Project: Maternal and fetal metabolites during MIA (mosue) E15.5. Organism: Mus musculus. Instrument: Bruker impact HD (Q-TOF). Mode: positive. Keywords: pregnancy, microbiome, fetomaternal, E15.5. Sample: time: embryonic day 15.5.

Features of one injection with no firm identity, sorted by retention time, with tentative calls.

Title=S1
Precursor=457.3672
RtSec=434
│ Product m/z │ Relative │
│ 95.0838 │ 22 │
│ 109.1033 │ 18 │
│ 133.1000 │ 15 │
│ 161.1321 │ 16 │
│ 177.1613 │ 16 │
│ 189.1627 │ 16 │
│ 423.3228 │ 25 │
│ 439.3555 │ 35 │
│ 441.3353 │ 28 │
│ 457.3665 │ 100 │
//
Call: The ion is C30H49O3+.

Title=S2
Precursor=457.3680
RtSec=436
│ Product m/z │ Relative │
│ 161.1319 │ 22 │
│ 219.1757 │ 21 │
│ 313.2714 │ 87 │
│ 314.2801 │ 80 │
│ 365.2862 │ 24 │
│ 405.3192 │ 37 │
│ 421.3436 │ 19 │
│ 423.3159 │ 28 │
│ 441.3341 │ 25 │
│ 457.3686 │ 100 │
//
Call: The ion is C30H49O3+.

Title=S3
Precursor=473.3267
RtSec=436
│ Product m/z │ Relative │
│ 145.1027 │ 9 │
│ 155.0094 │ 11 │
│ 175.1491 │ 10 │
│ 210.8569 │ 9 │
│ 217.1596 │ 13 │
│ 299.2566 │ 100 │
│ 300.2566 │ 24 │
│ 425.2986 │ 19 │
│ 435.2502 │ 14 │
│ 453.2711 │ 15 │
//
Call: Ion C29H45O5+, likely [M+H]+ of C29H44O5; structure open. A better scan would help confirm this.
Annotated peaks: 299.2566 C18H35O3+

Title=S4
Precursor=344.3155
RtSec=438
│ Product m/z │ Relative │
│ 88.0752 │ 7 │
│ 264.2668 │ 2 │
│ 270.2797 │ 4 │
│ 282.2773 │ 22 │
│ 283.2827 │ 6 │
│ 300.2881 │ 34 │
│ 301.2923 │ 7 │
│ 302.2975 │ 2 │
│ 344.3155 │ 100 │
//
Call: Ion C20H42NO3+, likely [M+H]+ of C20H41NO3; structure open.
Chance of each structure for C20H41NO3 [M+H]+: 4-(hydroxymethyl)-2-methyl-6-tetradecyl-1,3-oxazinan-5-ol, CCCCCCCCCCCCCCC1OC(C)NC(CO)C1O: 0.10 | not listed: 0.90
Annotated peaks: 88.0752 C4H10NO+ | 300.2881 C18H38NO2+ (loss of C2H4O) | 344.3155 C20H42NO3+ (precursor)

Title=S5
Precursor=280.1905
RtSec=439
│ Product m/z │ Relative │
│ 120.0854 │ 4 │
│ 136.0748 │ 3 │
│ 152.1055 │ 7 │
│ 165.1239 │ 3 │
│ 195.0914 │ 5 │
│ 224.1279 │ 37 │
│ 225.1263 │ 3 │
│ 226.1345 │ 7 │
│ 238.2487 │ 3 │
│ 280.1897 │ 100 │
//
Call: Ion C16H26NO3+, likely [M+H]+ of C16H25NO3; structure open.
Chance of each structure for C16H25NO3 [M+H]+: Axomadol, COc1cccc(C2(O)CC(O)CCC2CN(C)C)c1: 0.18 | not listed: 0.82
Annotated peaks: 136.0748 C8H10NO+ | 224.1279 C12H18NO3+ (loss of C4H8) | 280.1897 C16H26NO3+ (precursor)

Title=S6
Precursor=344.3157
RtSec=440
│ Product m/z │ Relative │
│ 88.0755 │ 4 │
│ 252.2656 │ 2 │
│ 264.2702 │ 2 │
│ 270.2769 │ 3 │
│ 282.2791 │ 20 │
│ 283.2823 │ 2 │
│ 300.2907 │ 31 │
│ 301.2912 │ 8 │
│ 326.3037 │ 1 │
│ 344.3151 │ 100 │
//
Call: Ion C20H42NO3+, likely [M+H]+ of C20H41NO3; structure open.

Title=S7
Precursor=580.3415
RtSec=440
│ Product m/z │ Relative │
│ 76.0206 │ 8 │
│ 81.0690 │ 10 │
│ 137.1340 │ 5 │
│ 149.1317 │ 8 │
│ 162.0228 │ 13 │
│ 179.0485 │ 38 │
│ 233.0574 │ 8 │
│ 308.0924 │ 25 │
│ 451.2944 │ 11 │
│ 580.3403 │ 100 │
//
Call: Tentatively CC(C)=CCCC(C)=CCCC(C)=CCCC(C)=CCSCC(NC(=O)CCC(N)C(=O)O)C(=O)NCC(=O)O or a related isomer (C30H49N3O6S, [M+H]+). Likely class: Carboxylic acids and derivatives.
Chance of each structure for C30H49N3O6S [M+H]+: CC(C)=CCCC(C)=CCCC(C)=CCCC(C)=CCSCC(NC(=O)CCC(N)C(=O)O)C(=O)NCC(=O)O: 0.63 | CC(C)=CCCC(C)=CCCC(C)=CCCC(C)=CCNC(CCC(=O)NC(CS)C(=O)NCC(=O)O)C(=O)O: 0.09 | not listed: 0.28
Annotated peaks: 76.0206 C2H6NS+ | 81.0690 C6H9+ | 149.1317 C11H17+ | 451.2944 C28H39N2O3+ | 580.3403 C30H50N3O6S+ (precursor)

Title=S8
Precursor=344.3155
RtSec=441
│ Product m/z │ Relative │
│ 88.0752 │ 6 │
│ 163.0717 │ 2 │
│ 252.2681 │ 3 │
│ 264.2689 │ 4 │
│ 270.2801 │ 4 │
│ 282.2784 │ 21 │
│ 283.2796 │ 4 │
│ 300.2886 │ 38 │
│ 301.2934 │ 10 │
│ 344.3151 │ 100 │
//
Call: Ion C20H42NO3+, likely [M+H]+ of C20H41NO3; structure open.
Chance of each structure for C20H41NO3 [M+H]+: 4-(hydroxymethyl)-2-methyl-6-tetradecyl-1,3-oxazinan-5-ol, CCCCCCCCCCCCCCC1OC(C)NC(CO)C1O: 0.10 | not listed: 0.90
Annotated peaks: 88.0752 C4H10NO+ | 252.2681 C17H34N+ (loss of C3H8O3) | 264.2689 C18H34N+ (loss of C2H8O3) | 282.2784 C18H36NO+ (loss of C2H6O2) | 300.2886 C18H38NO2+ (loss of C2H4O) | 344.3151 C20H42NO3+ (precursor)

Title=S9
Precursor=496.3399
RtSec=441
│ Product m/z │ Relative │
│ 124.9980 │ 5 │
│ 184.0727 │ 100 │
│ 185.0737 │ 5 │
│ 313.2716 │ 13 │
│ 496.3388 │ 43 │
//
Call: Best ion formula, uncertain: C24H51NO7P+. This spectrum alone may not be enough to confirm it.
Annotated peaks: 184.0727 C5H15NO4P+ | 496.3388 C24H51NO7P+ (precursor)

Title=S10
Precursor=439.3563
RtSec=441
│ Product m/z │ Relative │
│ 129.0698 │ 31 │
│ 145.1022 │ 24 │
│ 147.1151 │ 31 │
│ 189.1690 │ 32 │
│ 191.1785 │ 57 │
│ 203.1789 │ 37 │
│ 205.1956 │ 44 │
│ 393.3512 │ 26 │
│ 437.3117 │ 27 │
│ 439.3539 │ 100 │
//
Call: The ion is C30H47O2+. Some main peaks are unassigned, so the spectrum may be mixed.

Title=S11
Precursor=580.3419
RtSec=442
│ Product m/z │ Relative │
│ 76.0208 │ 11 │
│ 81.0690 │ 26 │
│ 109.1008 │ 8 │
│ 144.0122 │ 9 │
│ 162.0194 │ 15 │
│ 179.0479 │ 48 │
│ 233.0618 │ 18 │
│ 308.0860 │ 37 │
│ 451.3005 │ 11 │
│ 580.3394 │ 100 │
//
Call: Tentatively CC(C)=CCCC(C)=CCCC(C)=CCCC(C)=CCSCC(NC(=O)CCC(N)C(=O)O)C(=O)NCC(=O)O or a related isomer (C30H49N3O6S, [M+H]+). Likely class: Carboxylic acids and derivatives.
Chance of each structure for C30H49N3O6S [M+H]+: CC(C)=CCCC(C)=CCCC(C)=CCCC(C)=CCSCC(NC(=O)CCC(N)C(=O)O)C(=O)NCC(=O)O: 0.61 | CC(C)=CCCC(C)=CCCC(C)=CCCC(C)=CCNC(CCC(=O)NC(CS)C(=O)NCC(=O)O)C(=O)O: 0.09 | not listed: 0.30
Annotated peaks: 76.0208 C2H6NS+ | 81.0690 C6H9+ | 109.1008 C8H13+ | 233.0618 C13H13O2S+ | 308.0860 C19H16O2S+• | 451.3005 C28H41N3S+• | 580.3394 C30H50N3O6S+ (precursor)

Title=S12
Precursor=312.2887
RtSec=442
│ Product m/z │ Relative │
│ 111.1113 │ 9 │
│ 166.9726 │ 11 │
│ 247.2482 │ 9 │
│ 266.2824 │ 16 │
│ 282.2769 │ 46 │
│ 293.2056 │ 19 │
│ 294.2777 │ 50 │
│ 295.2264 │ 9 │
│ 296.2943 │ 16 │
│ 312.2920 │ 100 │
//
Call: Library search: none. No confident formula. Mass differences fit H2O to 294.2777, CH2O to 282.2769, CH2O2 to 266.2824.

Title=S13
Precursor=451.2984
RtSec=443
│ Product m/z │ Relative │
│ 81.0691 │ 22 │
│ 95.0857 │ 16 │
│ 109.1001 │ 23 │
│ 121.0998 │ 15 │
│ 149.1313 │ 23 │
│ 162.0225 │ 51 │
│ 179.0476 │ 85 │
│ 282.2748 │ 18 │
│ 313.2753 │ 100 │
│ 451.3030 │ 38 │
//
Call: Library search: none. No confident formula. Low-mass fragments fit 95.0857 C7H11+.

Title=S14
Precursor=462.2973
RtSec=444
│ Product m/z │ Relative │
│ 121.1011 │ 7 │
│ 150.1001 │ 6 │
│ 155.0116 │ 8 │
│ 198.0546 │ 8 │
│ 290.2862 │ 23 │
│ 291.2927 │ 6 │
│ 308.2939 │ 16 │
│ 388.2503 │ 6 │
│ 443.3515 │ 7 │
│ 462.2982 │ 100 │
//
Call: Best ion formula, uncertain: C23H45NO6P+.

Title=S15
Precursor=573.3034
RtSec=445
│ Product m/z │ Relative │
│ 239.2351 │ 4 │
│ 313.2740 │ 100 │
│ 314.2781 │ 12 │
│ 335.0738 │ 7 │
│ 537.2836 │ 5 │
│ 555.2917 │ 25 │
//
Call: Likely the lipid LPI 16:0 (C25H49O12P, [M+H]+).
Annotated peaks: 313.2740 C19H37O3+ | 335.0738 C9H20O11P+ | 555.2917 C25H48O11P+ (loss of H2O)
